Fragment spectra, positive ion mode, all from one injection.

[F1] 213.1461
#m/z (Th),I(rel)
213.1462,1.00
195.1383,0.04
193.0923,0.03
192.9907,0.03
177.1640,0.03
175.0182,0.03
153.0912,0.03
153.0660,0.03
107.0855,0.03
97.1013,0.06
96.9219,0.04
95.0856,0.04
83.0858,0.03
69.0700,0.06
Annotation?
Ion formula C10H22NaO3+; adduct and structure open. Another ion of the same compound would help confirm this. RT 2.7 min.

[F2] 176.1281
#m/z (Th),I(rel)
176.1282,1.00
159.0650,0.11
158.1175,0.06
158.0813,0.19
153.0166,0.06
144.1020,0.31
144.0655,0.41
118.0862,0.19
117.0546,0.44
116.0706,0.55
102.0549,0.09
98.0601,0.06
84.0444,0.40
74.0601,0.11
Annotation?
Ion C8H18NO3+, likely [M+H]+ of C8H17NO3; structure open. (p = 0.87). RT 2.7 min.
Peaks: m/z 74.0601 C3H8NO+ (C5H10O2 lost); m/z 84.0444 C4H6NO+ (C4H12O2 lost); m/z 98.0601 C5H8NO+ (C3H10O2 lost); m/z 102.0549 C4H8NO2+ (C4H10O lost); m/z 116.0706 C5H10NO2+ (C3H8O lost); m/z 117.0546 C5H9O3+ (C3H9N lost); m/z 118.0862 C5H12NO2+ (C3H6O lost); m/z 144.1020 C7H14NO2+ (CH4O lost); m/z 158.1175 C8H16NO2+ (H2O lost); m/z 176.1282 C8H18NO3+ precursor

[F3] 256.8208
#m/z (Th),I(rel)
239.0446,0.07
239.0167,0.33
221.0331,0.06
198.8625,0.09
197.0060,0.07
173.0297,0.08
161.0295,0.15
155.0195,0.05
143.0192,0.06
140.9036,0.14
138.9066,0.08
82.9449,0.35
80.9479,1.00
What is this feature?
Reads as inorganic or metal-containing ion. (p = 0.80). RT 2.7 min.

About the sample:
Listed for the study as a whole: Synechococcus, environmental samples
Instrument: Q Exactive HF
Preparation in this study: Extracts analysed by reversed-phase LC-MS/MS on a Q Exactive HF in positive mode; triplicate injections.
Method: positive mode LC-MS/MS, Q Exactive HF
Project: DOM Interlab-LCMS 2021 - Lab24
Accession: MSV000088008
